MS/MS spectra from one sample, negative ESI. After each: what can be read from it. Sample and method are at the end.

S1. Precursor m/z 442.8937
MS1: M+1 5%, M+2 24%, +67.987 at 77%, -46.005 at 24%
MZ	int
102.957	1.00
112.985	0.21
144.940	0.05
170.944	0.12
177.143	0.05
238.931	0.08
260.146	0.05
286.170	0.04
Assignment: Likely inorganic or metal-containing ion. Elutes at 266 s. Energy setting: 30.

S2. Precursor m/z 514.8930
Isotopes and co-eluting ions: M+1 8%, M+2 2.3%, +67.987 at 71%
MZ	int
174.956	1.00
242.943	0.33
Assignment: Likely inorganic or metal-containing ion. This scan alone may not settle the call. Elutes at 266 s. Energy setting: 30.

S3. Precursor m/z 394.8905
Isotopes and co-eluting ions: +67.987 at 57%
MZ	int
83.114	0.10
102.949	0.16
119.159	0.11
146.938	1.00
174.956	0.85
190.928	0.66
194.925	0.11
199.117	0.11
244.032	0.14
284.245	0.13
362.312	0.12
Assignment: Likely inorganic or metal-containing ion. Elutes at 264 s. Energy setting: 30.

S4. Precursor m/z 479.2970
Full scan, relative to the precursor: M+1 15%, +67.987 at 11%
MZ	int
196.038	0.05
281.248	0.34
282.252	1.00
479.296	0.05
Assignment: Composition C23H45NO7P-; not identified further. What was isolated is the M+1 isotope of that ion. Elutes at 264 s. Energy setting: 30.

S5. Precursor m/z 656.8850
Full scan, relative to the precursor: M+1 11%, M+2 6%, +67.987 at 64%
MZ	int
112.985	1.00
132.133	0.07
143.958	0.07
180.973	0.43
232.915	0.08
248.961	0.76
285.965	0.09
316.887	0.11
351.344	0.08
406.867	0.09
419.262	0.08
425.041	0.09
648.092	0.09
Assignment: Likely inorganic or metal-containing ion. Elutes at 265 s. Energy setting: 30.

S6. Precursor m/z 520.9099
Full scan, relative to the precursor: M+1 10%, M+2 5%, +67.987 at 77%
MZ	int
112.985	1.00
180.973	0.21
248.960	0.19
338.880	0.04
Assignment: Likely inorganic or metal-containing ion. Elutes at 266 s. Energy setting: 30.

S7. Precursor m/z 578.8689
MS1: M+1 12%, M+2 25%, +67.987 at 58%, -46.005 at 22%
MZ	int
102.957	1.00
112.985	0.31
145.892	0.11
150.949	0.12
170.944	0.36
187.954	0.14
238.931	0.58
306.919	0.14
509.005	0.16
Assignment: Likely inorganic or metal-containing ion. Elutes at 265 s. Energy setting: 30.

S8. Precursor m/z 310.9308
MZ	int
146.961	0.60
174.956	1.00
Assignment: Likely inorganic or metal-containing ion. This scan alone may not settle the call. The spectrum may be mixed. Elutes at 265 s. Energy setting: 30.

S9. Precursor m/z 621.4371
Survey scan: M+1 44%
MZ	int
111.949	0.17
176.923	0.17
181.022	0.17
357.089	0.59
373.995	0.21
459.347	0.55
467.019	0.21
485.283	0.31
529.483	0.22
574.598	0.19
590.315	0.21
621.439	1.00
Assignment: Tentative composition C36H61O8-. Some main peaks are unassigned, so the spectrum may be mixed. Elutes at 267 s. Energy setting: 30.

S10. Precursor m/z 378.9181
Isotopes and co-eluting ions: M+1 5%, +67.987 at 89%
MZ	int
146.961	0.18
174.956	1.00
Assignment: Likely inorganic or metal-containing ion. This scan alone may not settle the call. Elutes at 264 s. Energy setting: 30.

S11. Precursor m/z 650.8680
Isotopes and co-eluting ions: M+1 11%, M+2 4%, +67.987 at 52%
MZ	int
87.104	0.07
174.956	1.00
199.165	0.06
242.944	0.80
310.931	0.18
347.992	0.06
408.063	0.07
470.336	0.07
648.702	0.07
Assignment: Likely inorganic or metal-containing ion. This scan alone may not settle the call. Elutes at 267 s. Energy setting: 30.

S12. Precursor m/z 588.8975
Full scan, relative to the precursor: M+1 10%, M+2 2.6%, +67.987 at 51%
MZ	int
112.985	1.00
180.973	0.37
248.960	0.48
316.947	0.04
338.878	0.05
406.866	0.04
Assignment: Likely inorganic or metal-containing ion. Elutes at 265 s. Energy setting: 30.

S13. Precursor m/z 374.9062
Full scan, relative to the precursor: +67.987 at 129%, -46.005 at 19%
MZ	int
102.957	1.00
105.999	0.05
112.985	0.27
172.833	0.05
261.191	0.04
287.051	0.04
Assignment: Likely inorganic or metal-containing ion. Elutes at 263 s. Energy setting: 30.

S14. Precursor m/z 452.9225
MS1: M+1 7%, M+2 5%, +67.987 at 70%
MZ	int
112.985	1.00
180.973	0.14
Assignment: Likely inorganic or metal-containing ion. Elutes at 264 s. Energy setting: 30.

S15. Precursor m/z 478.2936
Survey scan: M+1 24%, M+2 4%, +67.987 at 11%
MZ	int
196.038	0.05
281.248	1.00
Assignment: Fragment formulas: 281.248 C18H33O2-, 196.038 C5H11NO5P-. A weak lead: LPE 18:1, C23H46NO7P, [M-H]-. Elutes at 264 s. Energy setting: 30.

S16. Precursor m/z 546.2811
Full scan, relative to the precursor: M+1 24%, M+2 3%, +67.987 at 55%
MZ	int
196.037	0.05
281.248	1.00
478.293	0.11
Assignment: A weak lead: LPE 18:1, C23H46NO7P, [M-H+HCOONa]-. This ion alone may not settle the call. Elutes at 265 s. Energy setting: 30.

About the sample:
Source: Helicoverpa armigera
MS platform: Thermo Fusion Tribrid Orbitrap
Study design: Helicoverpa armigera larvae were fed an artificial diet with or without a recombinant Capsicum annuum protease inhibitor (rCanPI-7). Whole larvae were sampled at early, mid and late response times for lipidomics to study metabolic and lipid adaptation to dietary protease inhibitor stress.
Run details: treatment: artificial diet (control); material: whole larvae; medium: artificial diet; method: negative mode; time: late response (48 h)
Title: Metabolic and Lipidomic Trade-offs in Helicoverpa armigera: Dynamics Under Plant Protease Inhibitor-Induced Stress
